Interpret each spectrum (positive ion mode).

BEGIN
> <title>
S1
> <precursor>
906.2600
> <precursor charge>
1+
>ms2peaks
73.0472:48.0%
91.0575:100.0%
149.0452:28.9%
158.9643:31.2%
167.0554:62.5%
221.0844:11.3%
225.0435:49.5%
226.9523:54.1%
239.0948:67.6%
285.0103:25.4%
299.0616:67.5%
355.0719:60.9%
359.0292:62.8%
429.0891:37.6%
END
Reads as siloxane background ion. Elutes at 7.6 min.

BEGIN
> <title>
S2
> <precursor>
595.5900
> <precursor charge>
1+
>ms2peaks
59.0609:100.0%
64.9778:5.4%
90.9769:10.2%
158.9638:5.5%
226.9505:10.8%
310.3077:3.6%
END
Ranked ion formulas (unconfirmed): C41H75N2+ (score 0.09, explains 30%). Elutes at 7.6 min.

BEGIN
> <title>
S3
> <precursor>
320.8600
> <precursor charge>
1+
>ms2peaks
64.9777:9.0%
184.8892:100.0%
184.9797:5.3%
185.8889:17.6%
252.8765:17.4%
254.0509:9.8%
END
Reads as inorganic or metal-containing ion. Elutes at 7.6 min.

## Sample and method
Mass spectrometer: Q Exactive
Sample: run type: standard; material: sulfa drug standard mix (sulfamethazine, sulfamethizole, sulfachloropyridazine, amitriptyline, coumarin 314)
Project: ONR RatStudy
Keywords: Sleep Deprivation
